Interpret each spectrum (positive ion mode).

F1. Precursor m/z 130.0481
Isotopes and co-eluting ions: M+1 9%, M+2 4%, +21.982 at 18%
strong (>30%): 44.013 [CH2NO+ loss of C4H6O2] 51.022 [C4H3+ loss of CH5NO3] 56.048 [C3H6N+ loss of C2H2O3] 57.071 84.045 [C4H6NO+ loss of CH2O2] 104.048
medium (5-30%): 43.017 [C2H3O+ loss of C3H5NO2] 45.055
Call: Best ion formula, uncertain: C5H8NO3+. Estimated probability 0.85. Eluted at 5.0 min. CE 20.

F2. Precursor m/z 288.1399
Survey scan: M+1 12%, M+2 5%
strong (>30%): 44.049 [C2H6N+] 53.038 [C4H5+] 57.032 [C3H5O+] 60.080 [C3H10N+] 85.028 [C4H5O2+] 288.140 [precursor]
medium (5-30%): 43.017 [C2H3O+] 44.056 46.028 [CH4NO+] 56.013 [C2H2NO+] 56.049 [C3H6N+] 60.055 61.010 67.040 70.064 [C4H8N+] 84.081 [C5H10N+] 99.041 109.072 112.038 [C5H6NO2+] 116.070 [C5H10NO2+] 118.064 [C8H8N+] 127.038 [C6H7O3+] 131.059 153.103 154.043 160.076 [C10H10NO+] 181.097 271.100
Call: Best ion formula, uncertain: C13H22NO6+. A better scan would help confirm this. Estimated probability 0.88. Eluted at 5.0 min. CE 20.

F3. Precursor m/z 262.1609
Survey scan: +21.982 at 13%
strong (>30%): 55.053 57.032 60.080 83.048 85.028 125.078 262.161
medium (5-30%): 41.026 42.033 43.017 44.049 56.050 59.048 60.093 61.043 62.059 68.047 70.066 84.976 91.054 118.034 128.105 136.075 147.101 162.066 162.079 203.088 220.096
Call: Losses from the precursor: C3H9N to 203.088. Fragments with one fitting formula: 70.066 C4H8N+, 62.059 C2H8NO+, 60.080 C3H10N+, 59.048 C3H7O+, 57.032 C3H5O+, 56.050 C3H6N+, 55.053 C4H7+, 44.049 C2H6N+, 43.017 C2H3O+, 42.033 C2H4N+. Commonly read as 70.066 (proline immonium), though other structures fit. Formula candidates: C12H24NO5+ (78% of fragment height). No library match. Eluted at 5.0 min. CE 20.

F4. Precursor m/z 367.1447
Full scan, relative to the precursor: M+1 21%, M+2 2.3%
strong (>30%): 144.078 156.079 [C11H10N+] 182.057 188.068 230.077 332.108 [C17H18NO6+ loss of H2O + NH3]
medium (5-30%): 129.068 [C10H9+] 130.064 [C9H8N+] 143.070 [C7H11O3+] 145.082 154.064 [C11H8N+] 160.074 [C10H10NO+] 166.061 168.077 170.058 [C11H8NO+] 172.072 182.094 [C13H12N+] 184.073 185.076 [C4H13N2O6+] 202.084 [C12H12NO2+] 205.094 [C11H13N2O2+] 229.094 [C13H13N2O2+] 230.095 231.081 247.103 254.076 350.116 367.143
Call: Tentatively Tryptophan 2-C-mannoside, NC(Cc1c(C2OC(CO)C(O)C(O)C2O)[nH]c2ccccc12)C(=O)O or a related isomer (C17H22N2O7, [M+H]+). Estimated probability 0.63. Eluted at 5.0 min. CE 20.
Chance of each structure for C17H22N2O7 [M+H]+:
  Tryptophan 2-C-mannoside, NC(Cc1c(C2OC(CO)C(O)C(O)C2O)[nH]c2ccccc12)C(=O)O (44%)
  O=C(O)C1Cc2c([nH]c3ccccc23)C(C(O)C(O)C(O)C(O)CO)N1 (8%)
  1-beta-D-Glucopyranosyl-L-tryptophan, NC(Cc1cn(C2OC(CO)C(O)C(O)C2O)c2ccccc12)C(=O)O (8%)
  none of these (40%)

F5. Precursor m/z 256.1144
strong (>30%): 85.027 [C4H5O2+]
medium (5-30%): 43.017 [C2H3O+] 44.049 [C2H6N+] 44.997 [CHO2+] 45.033 [C2H5O+] 45.040 57.033 [C3H5O+] 59.072 60.080 [C3H10N+] 70.065 [C4H8N+] 84.080 [C5H10N+] 95.011 [C5H3O2+] 144.100 [C7H14NO2+] 152.069 [C8H10NO2+] 197.044 [C9H9O5+ loss of C3H9N] 214.106 [C10H16NO4+ loss of C2H2O] 256.115 [precursor]
weak (<5%): 44.012 [CH2NO+] 58.027 [C2H4NO+] 58.067 [C3H8N+] 59.049 [C3H7O+] 72.048 80.049 [C5H6N+] 122.937 124.074 [C7H10NO+] 168.119
Call: The ion is C12H18NO5+. A better scan would help confirm this. Estimated probability 0.94. Eluted at 5.0 min. CE 20.
Chance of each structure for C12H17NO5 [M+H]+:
  2-furoylcarnitine, C[N+](C)(C)CC(CC(=O)[O-])OC(=O)c1ccco1 (42%)
  none of these (58%)

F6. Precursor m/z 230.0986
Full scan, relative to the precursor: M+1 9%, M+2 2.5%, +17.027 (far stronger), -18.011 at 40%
strong (>30%): 41.039 [C3H5+] 43.017 [C2H3O+] 44.048 [C2H6N+] 57.056 70.064 [C4H8N+] 72.078 167.078 184.093 230.102 [precursor]
medium (5-30%): 42.041 44.979 55.054 [C4H7+] 56.057 65.037 [C5H5+] 67.057 68.049 [C4H6N+] 68.058 69.031 [C4H5O+] 69.068 [C5H9+] 72.996 107.060 114.049 116.014 139.083 149.069 151.086 167.014 211.103
Call: Best ion formula, uncertain: C10H16NO5+. A better scan would help confirm this. Estimated probability 0.88. Eluted at 5.0 min. CE 20.

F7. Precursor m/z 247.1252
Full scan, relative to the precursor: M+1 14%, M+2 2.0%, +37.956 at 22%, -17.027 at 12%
strong (>30%): 72.080 [C4H10N+ valine immonium]
medium (5-30%): 55.053 [C4H7+] 84.043 [C4H6NO+] 118.085 [C5H12NO2+] 130.048 [C5H8NO3+] 184.095 [C9H14NO3+ loss of CH5NO2] 230.099 [C10H16NO5+ loss of NH3]
Call: Likely gamma-glutamylvaline, CC(C)C(NC(=O)CCC(N)C(=O)O)C(=O)O (C10H18N2O5, [M+H]+). Likely class: Carboxylic acids and derivatives. Estimated probability 0.71. Eluted at 5.0 min. CE 20.
Chance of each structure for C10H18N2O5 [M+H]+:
  gamma-glutamylvaline, CC(C)C(NC(=O)CCC(N)C(=O)O)C(=O)O (71%)
  2-amino-5-[[(1S)-1-carboxybutyl]amino]-5-oxopentanoic acid, CCCC(NC(=O)CCC(N)C(=O)O)C(=O)O (4%)
  none of these (25%)

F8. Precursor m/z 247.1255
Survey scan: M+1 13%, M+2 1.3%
strong (>30%): 72.080 [C4H10N+]
medium (5-30%): 41.038 [C3H5+] 55.053 [C4H7+] 56.049 [C3H6N+] 73.085 84.043 [C4H6NO+] 118.085 [C5H12NO2+] 130.049 [C5H8NO3+] 184.095 [C9H14NO3+ loss of CH5NO2] 230.100 [C10H16NO5+ loss of NH3]
weak (<5%): 57.056
Call: Tentatively gamma-glutamylvaline, CC(C)C(NC(=O)CCC(N)C(=O)O)C(=O)O (C10H18N2O5, [M+H]+). Likely class: Carboxylic acids and derivatives. Estimated probability 0.69. Eluted at 5.0 min. CE 20.
Chance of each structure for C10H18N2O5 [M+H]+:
  gamma-glutamylvaline, CC(C)C(NC(=O)CCC(N)C(=O)O)C(=O)O (69%)
  none of these (31%)

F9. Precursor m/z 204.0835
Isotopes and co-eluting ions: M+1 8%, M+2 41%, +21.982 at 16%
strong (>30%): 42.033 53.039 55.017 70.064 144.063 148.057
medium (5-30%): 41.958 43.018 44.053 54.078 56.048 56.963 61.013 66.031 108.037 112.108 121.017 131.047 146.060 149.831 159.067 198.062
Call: Best ion formula, uncertain: C8H14NO5+. A better scan would help confirm this. Much of the strong signal is not assigned to this ion. Eluted at 5.0 min. CE 20.

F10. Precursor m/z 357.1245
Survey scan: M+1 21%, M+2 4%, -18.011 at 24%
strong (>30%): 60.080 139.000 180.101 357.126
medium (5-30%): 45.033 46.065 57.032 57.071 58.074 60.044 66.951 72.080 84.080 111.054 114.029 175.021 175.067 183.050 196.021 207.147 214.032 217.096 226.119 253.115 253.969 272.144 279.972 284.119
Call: Fragments with one fitting formula: 84.080 C5H10N+, 72.080 C4H10N+, 60.080 C3H10N+, 60.044 C2H6NO+, 57.071 C4H9+, 57.032 C3H5O+, 46.065 C2H8N+, 45.033 C2H5O+. Formula candidates: C15H21N2O8+ (84% of fragment height). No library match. Eluted at 5.0 min. CE 20.

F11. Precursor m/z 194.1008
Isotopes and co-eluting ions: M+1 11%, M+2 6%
strong (>30%): 42.034 [C2H4N+] 43.016 43.036 46.065 [C2H8N+] 50.014 53.013 [C2HN2+] 65.038 [C5H5+] 71.059 [C3H7N2+] 83.035 120.041 132.067 133.069 150.089 167.051 194.100
medium (5-30%): 55.017 [C3H3O+] 57.069 [C4H9+] 67.028 [C3H3N2+] 67.055 [C5H7+] 80.049 [C5H6N+] 101.048 105.986 107.985 124.048 [C5H6N3O+ loss of C3H6N2] 149.008 149.041 183.187 187.903
Call: Best ion formula, uncertain: C8H12N5O+. A better scan would help confirm this. Estimated probability 0.72. Eluted at 5.0 min. CE 20.
Chance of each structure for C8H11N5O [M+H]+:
  CN(C)c1nc(O)c2c(ncn2C)n1 (29%)
  2-(dimethylamino)-9-methyl-1H-purin-6-one, CN(C)c1nc2c(ncn2C)c(=O)[nH]1 (5%)
  none of these (66%)

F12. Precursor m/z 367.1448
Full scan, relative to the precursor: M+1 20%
strong (>30%): 144.079 [C10H10N+] 156.078 170.057 183.048 [C5H11O7+] 202.083 [C12H12NO2+] 229.094 [C13H13N2O2+] 230.077
medium (5-30%): 45.033 [C2H5O+] 57.032 [C3H5O+] 117.055 [C5H9O3+] 130.063 [C9H8N+] 146.057 154.062 160.073 182.058 [C12H8NO+] 183.064 [C9H11O4+] 184.071 188.068 192.101 [C11H14NO2+] 196.073 [C13H10NO+] 205.094 231.082 247.104 276.121 [C15H18NO4+ loss of C2H5NO3] 314.098 [C17H16NO5+ loss of 2 H2O + NH3] 332.109 [C17H18NO6+ loss of H2O + NH3] 350.119 [C17H20NO7+ loss of NH3] 367.144 [precursor]
Call: [M+H]+ of C17H22N2O7; probably 1-beta-D-Glucopyranosyl-L-tryptophan, NC(Cc1cn(C2OC(CO)C(O)C(O)C2O)c2ccccc12)C(=O)O or a near isomer. Estimated probability 0.76. Eluted at 5.0 min. CE 20.
Chance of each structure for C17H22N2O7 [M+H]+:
  Tryptophan 2-C-mannoside, NC(Cc1c(C2OC(CO)C(O)C(O)C2O)[nH]c2ccccc12)C(=O)O (20%)
  1-beta-D-Glucopyranosyl-L-tryptophan, NC(Cc1cn(C2OC(CO)C(O)C(O)C2O)c2ccccc12)C(=O)O (14%)
  O=C(O)C1Cc2c([nH]c3ccccc23)C(C(O)C(O)C(O)C(O)CO)N1 (7%)
  none of these (59%)

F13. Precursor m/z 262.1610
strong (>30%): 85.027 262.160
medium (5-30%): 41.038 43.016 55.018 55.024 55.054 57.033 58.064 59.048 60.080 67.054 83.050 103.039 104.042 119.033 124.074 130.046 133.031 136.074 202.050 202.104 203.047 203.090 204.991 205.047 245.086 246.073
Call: Losses from the precursor: C3H9N to 203.090. Fragments with one fitting formula: 60.080 C3H10N+, 59.048 C3H7O+, 58.064 C3H8N+, 57.033 C3H5O+, 55.054 C4H7+, 55.018 C3H3O+, 43.016 C2H3O+, 41.038 C3H5+. Formula candidates: C12H24NO5+ (77% of fragment height). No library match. Eluted at 5.0 min. CE 20.

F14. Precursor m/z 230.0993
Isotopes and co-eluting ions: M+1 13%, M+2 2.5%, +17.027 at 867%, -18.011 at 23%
strong (>30%): 43.054 [C3H7+] 55.054 [C4H7+] 85.027 [C4H5O2+] 139.085 184.095 [C9H14NO3+ loss of CH2O2]
medium (5-30%): 42.032 [C2H4N+] 43.017 [C2H3O+] 46.063 [C2H8N+] 56.057 57.033 [C3H5O+] 58.037 60.055 62.058 [C2H8NO+] 64.030 72.080 [C4H10N+] 73.085 81.033 [C5H5O+] 86.057 129.046 138.081 140.082 142.047 167.081 183.091 185.095 192.006 201.153 230.101 [precursor]
Call: Best ion formula, uncertain: C10H16NO5+. A better scan would help confirm this. Estimated probability 0.85. Eluted at 5.0 min. CE 20.

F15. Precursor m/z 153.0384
strong (>30%): 42.033 [C2H4N+] 43.032 53.011 [C2HN2+] 69.008 [C2HN2O+ loss of C3H4N2O] 70.038 96.017 [C3H2N3O+ loss of C2H3NO] 136.015
medium (5-30%): 42.943 88.895 109.927
Call: Best ion formula, uncertain: C5H5N4O2+. Estimated probability 0.66. Eluted at 5.0 min. CE 20.
Chance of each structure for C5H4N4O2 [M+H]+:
  Oxypurinol, O=c1nc2[nH][nH]cc-2c(=O)[nH]1 (30%)
  none of these (70%)

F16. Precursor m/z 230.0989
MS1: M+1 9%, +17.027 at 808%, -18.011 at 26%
strong (>30%): 184.094 [C9H14NO3+ loss of CH2O2]
medium (5-30%): 43.017 [C2H3O+] 43.053 [C3H7+] 55.055 [C4H7+] 59.048 [C3H7O+] 61.010 61.027 [C2H5O2+] 62.059 [C2H8NO+] 69.056 70.065 [C4H8N+] 122.083 137.112 138.080 139.085 145.072 163.087 170.056 170.081 [C8H12NO3+ loss of C2H4O2] 175.082 182.056 183.107 185.080 [C9H13O4+ loss of CH3NO] 194.098 202.085 214.105
Call: Best ion formula, uncertain: C10H16NO5+. A better scan would help confirm this. Estimated probability 0.84. Eluted at 5.0 min. CE 20.

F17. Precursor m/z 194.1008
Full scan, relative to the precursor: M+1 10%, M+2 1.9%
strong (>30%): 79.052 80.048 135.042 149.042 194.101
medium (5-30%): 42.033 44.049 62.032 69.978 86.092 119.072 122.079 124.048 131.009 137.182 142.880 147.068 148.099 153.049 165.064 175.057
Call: Best ion formula, uncertain: C8H12N5O+. A better scan would help confirm this. Eluted at 5.0 min. CE 20.

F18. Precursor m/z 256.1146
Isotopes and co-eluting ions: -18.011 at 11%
strong (>30%): 60.081 [C3H10N+] 85.027 [C4H5O2+] 256.113
medium (5-30%): 41.039 [C3H5+] 41.053 43.018 [C2H3O+] 43.031 44.049 [C2H6N+] 51.021 [C4H3+] 53.037 [C4H5+] 57.032 [C3H5O+] 58.064 [C3H8N+] 70.064 [C4H8N+] 73.086 83.011 [C4H3O2+] 95.011 [C5H3O2+] 113.024 [C5H5O3+] 121.064 [C8H9O+] 121.081 125.045 [C3H9O5+] 158.088 167.053 195.121 197.042 [C9H9O5+ loss of C3H9N] 209.043 221.096
weak (<5%): 45.032 [C2H5O+] 61.086
Call: The ion is C12H18NO5+. A better scan would help confirm this. Estimated probability 0.93. Eluted at 5.0 min. CE 20.
Chance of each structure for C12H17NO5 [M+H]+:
  2-furoylcarnitine, C[N+](C)(C)CC(CC(=O)[O-])OC(=O)c1ccco1 (42%)
  none of these (58%)

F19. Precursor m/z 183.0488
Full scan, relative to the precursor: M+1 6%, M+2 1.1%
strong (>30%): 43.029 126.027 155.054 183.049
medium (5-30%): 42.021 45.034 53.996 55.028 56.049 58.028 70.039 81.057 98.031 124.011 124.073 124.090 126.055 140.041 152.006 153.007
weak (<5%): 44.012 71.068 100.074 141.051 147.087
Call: Likely 1-methyluric acid, Cn1c(=O)[nH]c2[nH]c(=O)[nH]c2c1=O (C6H6N4O3, [M+H]+). Eluted at 5.0 min. CE 20.

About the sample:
Organism or sample type: Homo sapiens
Acquired on: Bruker TIMS tof MS
Study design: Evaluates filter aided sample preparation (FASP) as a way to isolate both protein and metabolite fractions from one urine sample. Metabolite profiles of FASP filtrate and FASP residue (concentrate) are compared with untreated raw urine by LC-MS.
Material: urine
Extract: untreated raw urine
Sample metadata: factor: Metabolite peak Area; chromatography: Reversed phase; Bruker Intensity Solo 1.8 C18-2 (2.1 × 100 mm 1.8 μm 90 Å)
Title: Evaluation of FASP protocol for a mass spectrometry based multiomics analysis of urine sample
